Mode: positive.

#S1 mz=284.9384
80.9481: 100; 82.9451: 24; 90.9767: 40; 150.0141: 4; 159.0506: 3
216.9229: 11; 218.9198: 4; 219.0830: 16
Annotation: Reads as inorganic or metal-containing ion. Eluted at 13 s.

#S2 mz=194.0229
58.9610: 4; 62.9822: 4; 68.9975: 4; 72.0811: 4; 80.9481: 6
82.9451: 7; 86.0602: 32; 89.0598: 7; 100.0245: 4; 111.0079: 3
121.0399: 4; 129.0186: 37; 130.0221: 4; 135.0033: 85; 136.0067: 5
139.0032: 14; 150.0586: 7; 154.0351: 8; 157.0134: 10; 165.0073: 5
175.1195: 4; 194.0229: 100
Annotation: By mass alone: 129.0186 C5H5O4+, 89.0598 C4H9O2+, 86.0602 C4H8NO+. No formula scored well. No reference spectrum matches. Eluted at 19 s.

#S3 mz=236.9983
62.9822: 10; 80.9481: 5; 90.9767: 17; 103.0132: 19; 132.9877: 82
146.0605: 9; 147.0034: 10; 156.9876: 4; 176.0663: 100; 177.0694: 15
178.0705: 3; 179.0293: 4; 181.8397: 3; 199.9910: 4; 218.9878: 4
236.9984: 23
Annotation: Best ion formula, uncertain: C9H10KO3S+. This ion alone may not settle the call. Some main peaks are unassigned, so the spectrum may be mixed. Eluted at 22 s.

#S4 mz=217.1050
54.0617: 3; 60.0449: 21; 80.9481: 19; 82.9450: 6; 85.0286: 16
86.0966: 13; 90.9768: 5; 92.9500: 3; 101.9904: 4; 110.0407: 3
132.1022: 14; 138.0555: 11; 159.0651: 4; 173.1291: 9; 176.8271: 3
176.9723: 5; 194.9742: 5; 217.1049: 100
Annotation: By mass alone: 86.0966 C5H12N+, 60.0449 C2H6NO+. Often a marker: 86.0966 (leucine or isoleucine immonium); isomers are possible. No formula scored well. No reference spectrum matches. Eluted at 34 s.

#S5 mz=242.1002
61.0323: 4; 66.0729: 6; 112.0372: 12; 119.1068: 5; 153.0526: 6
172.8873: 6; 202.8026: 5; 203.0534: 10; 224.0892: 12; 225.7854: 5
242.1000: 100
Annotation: [M+Na]+ of C9H17NO5; best candidate, uncertain: pantothenic acid, CC(C)(CO)C(O)C(=O)NCCC(=O)O. Eluted at 35 s.

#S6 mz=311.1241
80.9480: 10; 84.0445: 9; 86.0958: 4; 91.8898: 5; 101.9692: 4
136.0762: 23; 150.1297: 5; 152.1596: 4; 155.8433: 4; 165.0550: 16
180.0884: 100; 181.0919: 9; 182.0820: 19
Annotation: Composition C14H19N2O6+; not identified further. This scan alone may not settle the call. Eluted at 36 s.

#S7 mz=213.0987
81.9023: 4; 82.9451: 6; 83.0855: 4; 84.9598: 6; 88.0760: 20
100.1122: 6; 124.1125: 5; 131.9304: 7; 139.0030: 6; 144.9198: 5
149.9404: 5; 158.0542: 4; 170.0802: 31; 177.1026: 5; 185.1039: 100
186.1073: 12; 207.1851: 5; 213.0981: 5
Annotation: [M+H]+ of C8H12N4O3; best candidate, uncertain: CN(C=O)c1c(N)n(C)c(=O)n(C)c1=O. Eluted at 39 s.
Assigned peaks: 83.0855 = C6H11+; 88.0760 = C4H10NO+; 170.0802 = C6H10N4O2+•; 185.1039 = C7H13N4O2+ (CO lost); 213.0981 = precursor
Candidates for C8H12N4O3 [M+H]+, with the chance of each: 65% CN(C=O)c1c(N)n(C)c(=O)n(C)c1=O; 35% something else

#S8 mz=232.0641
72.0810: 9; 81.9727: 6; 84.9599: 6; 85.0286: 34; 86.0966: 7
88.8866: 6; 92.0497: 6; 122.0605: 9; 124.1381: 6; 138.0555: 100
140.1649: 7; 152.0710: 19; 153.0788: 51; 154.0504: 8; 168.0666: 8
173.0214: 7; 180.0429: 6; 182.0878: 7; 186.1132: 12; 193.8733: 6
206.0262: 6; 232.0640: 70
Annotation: [M+H]+ of C9H13NO4S; best candidate, uncertain: 3,4-dimethoxy-2-(methylsulfonylmethyl)pyridine, COc1ccnc(CS(C)(=O)=O)c1OC. Class: Pyridines and derivatives. Eluted at 50 s.
Assigned peaks: 72.0810 = C4H10N+; 85.0286 = C4H5O2+; 86.0966 = C5H12N+; 92.0497 = C6H6N+; 122.0605 = C7H8NO+; 138.0555 = C7H8NO2+ (C2H6O2S lost); 152.0710 = C8H10NO2+ (CH4O2S lost); 153.0788 = C8H11NO2+•; 154.0504 = C7H8NO3+ (C2H6OS lost); 168.0666 = C8H10NO3+ (CH4OS lost); 232.0640 = precursor
Candidates for C9H13NO4S [M+H]+, with the chance of each: 53% 3,4-dimethoxy-2-(methylsulfonylmethyl)pyridine, COc1ccnc(CS(C)(=O)=O)c1OC; 47% something else

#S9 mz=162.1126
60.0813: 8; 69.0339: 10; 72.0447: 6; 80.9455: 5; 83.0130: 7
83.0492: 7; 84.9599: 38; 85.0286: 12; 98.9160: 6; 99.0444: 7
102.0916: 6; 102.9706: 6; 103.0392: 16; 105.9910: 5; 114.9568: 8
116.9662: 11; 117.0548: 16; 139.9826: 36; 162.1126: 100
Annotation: Composition C7H16NO3+; not identified further. Eluted at 51 s.

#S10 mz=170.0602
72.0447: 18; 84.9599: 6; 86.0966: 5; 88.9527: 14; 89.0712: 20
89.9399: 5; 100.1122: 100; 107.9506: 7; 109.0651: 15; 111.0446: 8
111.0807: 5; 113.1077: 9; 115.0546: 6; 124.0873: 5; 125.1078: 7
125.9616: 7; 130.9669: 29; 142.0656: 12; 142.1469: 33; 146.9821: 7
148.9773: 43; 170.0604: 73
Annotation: Composition C11H8NO+; not identified further. Possibly formed in the source. Some main peaks are unassigned, so the spectrum may be mixed. Eluted at 61 s.

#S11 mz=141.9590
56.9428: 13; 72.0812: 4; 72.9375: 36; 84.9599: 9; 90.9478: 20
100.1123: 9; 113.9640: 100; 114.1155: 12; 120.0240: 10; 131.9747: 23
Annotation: Reads as inorganic or metal-containing ion. Eluted at 123 s.

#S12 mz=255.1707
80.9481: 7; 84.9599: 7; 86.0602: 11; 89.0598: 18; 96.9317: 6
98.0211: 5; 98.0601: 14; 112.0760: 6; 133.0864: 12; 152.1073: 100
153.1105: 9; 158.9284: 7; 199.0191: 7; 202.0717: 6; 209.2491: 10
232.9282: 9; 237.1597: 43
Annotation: Likely formula C13H22N2O3 ([M+H]+, ion C13H23N2O3+). Eluted at 125 s.
Assigned peaks: 86.0602 = C4H8NO+; 98.0601 = C5H8NO+; 112.0760 = C6H10NO+; 152.1073 = C9H14NO+; 237.1597 = C13H21N2O2+ (H2O lost)

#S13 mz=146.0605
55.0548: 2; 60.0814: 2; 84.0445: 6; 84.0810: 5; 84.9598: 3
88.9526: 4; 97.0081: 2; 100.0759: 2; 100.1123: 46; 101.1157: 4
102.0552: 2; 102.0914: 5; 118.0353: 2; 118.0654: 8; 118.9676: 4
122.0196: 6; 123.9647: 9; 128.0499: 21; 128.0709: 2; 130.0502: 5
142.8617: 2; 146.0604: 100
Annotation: Composition C9H8NO+; not identified further. Eluted at 131 s.

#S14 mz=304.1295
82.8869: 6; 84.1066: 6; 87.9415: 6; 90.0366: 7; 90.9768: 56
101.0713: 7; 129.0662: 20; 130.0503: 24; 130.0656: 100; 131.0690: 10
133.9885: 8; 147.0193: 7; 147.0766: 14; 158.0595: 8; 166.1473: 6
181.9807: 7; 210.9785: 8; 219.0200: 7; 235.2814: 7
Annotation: [M+H]+ of C15H17N3O4, probably indol-3-ylacetylglutamine, NC(=O)CCC(NC(=O)Cc1c[nH]c2ccccc12)C(=O)O. Class: Carboxylic acids and derivatives. Eluted at 143 s.
Assigned peaks: 101.0713 = C4H9N2O+; 129.0662 = C5H9N2O2+; 130.0503 = C5H8NO3+; 130.0656 = C9H8N+ indolylmethyl (quinolinium); 147.0766 = C5H11N2O3+; 158.0595 = C10H8NO+
Candidates for C15H17N3O4 [M+H]+, with the chance of each: 70% indol-3-ylacetylglutamine, NC(=O)CCC(NC(=O)Cc1c[nH]c2ccccc12)C(=O)O; 30% something else

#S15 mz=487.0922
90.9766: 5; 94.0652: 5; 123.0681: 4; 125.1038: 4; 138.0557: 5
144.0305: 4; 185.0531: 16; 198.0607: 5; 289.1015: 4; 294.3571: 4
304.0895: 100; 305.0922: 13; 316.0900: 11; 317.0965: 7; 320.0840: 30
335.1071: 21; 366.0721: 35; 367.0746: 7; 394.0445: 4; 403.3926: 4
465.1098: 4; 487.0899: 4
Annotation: By mass alone: 138.0557 C7H8NO2+. No formula scored well. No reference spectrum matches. Eluted at 160 s.

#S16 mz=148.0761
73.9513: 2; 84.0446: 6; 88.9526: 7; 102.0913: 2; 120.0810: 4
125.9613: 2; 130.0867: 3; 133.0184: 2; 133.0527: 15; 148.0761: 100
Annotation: Likely formula C9H9NO ([M+H]+, ion C9H10NO+). Eluted at 169 s.
Assigned peaks: 84.0446 = C4H6NO+ (C5H4 lost); 120.0810 = C8H10N+ (CO lost); 133.0527 = C8H7NO+•; 148.0761 = precursor

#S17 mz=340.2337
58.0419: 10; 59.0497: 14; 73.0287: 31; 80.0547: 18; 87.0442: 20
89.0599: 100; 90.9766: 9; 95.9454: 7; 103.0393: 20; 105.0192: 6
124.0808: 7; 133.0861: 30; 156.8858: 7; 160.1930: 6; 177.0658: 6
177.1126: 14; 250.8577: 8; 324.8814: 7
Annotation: Likely formula C15H30O7 ([M+NH4]+, ion C15H34NO7+). Eluted at 171 s.
Assigned peaks: 59.0497 = C3H7O+; 73.0287 = C3H5O2+; 87.0442 = C4H7O2+; 89.0599 = C4H9O2+; 103.0393 = C4H7O3+; 105.0192 = C3H5O4+; 133.0861 = C6H13O3+; 177.1126 = C8H17O4+

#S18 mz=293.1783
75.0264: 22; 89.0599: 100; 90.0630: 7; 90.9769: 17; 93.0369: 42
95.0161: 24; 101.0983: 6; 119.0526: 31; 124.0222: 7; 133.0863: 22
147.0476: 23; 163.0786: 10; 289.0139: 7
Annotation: Candidate ion formulas, none certain: C14H29O4S+ (score 0.77, explains 76%). The first would be C14H28O4S as [M+H]+. Assuming C14H29O4S+: peaks explained: 163.0786 C7H15O2S+, 147.0476 C6H11O2S+, 119.0526 C5H11OS+, 95.0161 C2H7O2S+, 93.0369 C3H9OS+, 75.0264 C3H7S+. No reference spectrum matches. Eluted at 183 s.

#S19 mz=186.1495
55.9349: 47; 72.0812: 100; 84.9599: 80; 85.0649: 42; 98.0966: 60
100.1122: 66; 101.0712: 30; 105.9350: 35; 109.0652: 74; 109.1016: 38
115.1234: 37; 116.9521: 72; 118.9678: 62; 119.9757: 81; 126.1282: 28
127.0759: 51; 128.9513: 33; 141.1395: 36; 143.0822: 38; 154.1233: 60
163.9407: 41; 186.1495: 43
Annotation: Likely formula C10H19NO2 ([M+H]+, ion C10H20NO2+). Eluted at 185 s.

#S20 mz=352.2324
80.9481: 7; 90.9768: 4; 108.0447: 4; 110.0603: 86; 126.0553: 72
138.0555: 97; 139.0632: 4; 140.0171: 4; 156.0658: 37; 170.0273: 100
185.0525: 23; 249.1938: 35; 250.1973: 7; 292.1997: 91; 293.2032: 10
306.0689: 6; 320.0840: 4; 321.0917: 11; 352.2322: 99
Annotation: By mass alone: 138.0555 C7H8NO2+, 126.0553 C6H8NO2+, 110.0603 C6H8NO+. No formula scored well. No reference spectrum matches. Eluted at 192 s.

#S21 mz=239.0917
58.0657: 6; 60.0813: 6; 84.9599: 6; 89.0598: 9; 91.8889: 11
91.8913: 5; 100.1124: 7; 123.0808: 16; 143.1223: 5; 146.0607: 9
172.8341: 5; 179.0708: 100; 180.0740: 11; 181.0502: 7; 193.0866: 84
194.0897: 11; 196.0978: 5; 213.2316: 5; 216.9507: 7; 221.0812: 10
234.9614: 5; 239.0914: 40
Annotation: Likely formula C12H14O5 ([M+H]+, ion C12H15O5+). This scan alone may not settle the call. Eluted at 206 s.
Assigned peaks: 89.0598 = C4H9O2+; 123.0808 = C8H11O+; 179.0708 = C10H11O3+ (C2H4O2 lost); 181.0502 = C9H9O4+ (C3H6O lost); 193.0866 = C11H13O3+ (CH2O2 lost); 221.0812 = C12H13O4+ (H2O lost); 239.0914 = precursor
Candidates for C12H14O5 [M+H]+, with the chance of each: 5% 3-(4-methoxyphenyl)pentanedioic acid, COc1ccc(C(CC(=O)O)CC(=O)O)cc1; 5% 3,4-dimethyl-5-carboxyethyl-2-furanacrylic acid, Cc1c(C=CC(=O)O)oc(CCC(=O)O)c1C; 4% 3-carboxy-4-methyl-5-propylene-2-furanpropanoic acid, CC=Cc1oc(CCC(=O)O)c(C(=O)O)c1C; 86% something else

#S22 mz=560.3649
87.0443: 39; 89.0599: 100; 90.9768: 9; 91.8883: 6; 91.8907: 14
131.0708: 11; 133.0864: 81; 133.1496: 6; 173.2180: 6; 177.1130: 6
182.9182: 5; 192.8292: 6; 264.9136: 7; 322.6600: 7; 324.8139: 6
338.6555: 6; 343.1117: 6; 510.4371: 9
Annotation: Likely formula C25H50O12 ([M+NH4]+, ion C25H54NO12+). This scan alone may not settle the call. Eluted at 206 s.
Assigned peaks: 87.0443 = C4H7O2+; 89.0599 = C4H9O2+; 131.0708 = C6H11O3+; 133.0864 = C6H13O3+; 177.1130 = C8H17O4+
Candidates for C25H50O12 [M+NH4]+, with the chance of each: 11% COC(=O)CCOCCOCCOCCOCCOCCOCCOCCOCCOCCOC(C)C; 10% CC(C)(C)OC(=O)CCOCCOCCOCCOCCOCCOCCOCCOCCOCCO; 8% C=CCOCCOCCOCCOCCOCCOCCOCCOCCOCCOCCOCCO; 3% OCCOCCOCCOCCOCCOCCOCCOCCOCCOCCOC1CCCCO1; 68% something else

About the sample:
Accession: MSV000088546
